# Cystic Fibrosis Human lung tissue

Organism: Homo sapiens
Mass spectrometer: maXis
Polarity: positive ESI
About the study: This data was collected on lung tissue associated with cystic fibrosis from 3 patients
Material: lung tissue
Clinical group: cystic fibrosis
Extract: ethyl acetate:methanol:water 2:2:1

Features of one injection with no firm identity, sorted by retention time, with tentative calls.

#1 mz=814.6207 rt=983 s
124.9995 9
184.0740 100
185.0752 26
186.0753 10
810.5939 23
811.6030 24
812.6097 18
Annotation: Ion formula probably C45H86N2O8P+.

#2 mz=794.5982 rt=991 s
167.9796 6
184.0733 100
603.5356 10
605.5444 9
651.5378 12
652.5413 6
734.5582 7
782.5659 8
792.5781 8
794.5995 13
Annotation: Ion formula probably C46H85NO7P+. This scan alone may not settle the call.
Peak formulas, by exact mass: m/z 603.5356 C39H71O4+ loss of C7H14NO3P | m/z 652.5413 C39H75NO4P+ loss of C7H10O3 | m/z 794.5995 precursor

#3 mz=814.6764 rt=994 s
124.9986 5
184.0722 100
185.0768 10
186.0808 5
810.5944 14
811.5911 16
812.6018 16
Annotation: Ion formula probably C47H93NO7P+.

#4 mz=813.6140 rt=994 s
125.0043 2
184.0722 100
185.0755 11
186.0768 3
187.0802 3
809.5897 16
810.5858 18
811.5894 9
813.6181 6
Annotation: Likely formula C45H82NO8P ([M+NH4]+, ion C45H86N2O8P+).

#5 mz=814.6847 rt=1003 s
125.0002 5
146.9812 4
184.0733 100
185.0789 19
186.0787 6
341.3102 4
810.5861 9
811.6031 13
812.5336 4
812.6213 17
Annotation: Likely the lipid SM 42:2;O2 (C47H93N2O6P, [M+H]+). What was isolated is the M+1 isotope of that ion.

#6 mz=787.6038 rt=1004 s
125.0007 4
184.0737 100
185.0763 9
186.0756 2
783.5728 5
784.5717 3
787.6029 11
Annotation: Composition C44H85NO8P+; not identified further. Likely class: Glycerophospholipids. What was isolated is the M+1 isotope of that ion.

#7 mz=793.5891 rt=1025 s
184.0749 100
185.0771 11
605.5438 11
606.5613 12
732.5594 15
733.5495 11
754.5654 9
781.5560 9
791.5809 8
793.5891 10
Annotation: Ion formula probably C46H83NO7P+. What was isolated is the M+1 isotope of that ion.

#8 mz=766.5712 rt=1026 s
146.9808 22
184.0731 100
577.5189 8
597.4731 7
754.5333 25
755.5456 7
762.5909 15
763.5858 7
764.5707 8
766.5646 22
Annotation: Ion formula probably C44H81NO7P+. Likely class: Glycerophospholipids.
Peak formulas, by exact mass: m/z 577.5189 C37H69O4+ loss of C7H12NO3P | m/z 766.5646 precursor

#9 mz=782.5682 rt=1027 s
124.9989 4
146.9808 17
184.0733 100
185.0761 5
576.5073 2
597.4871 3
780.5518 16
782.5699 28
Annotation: Ion formula probably C44H81NO8P+. Likely class: Glycerophospholipids.

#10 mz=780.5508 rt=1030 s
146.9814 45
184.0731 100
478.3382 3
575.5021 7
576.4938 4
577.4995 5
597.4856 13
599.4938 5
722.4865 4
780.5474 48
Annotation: Ion formula probably C42H80NNaO8P+. Likely class: Glycerophospholipids.
Peak formulas, by exact mass: m/z 146.9814 C2H5NaO4P+ | m/z 780.5474 precursor
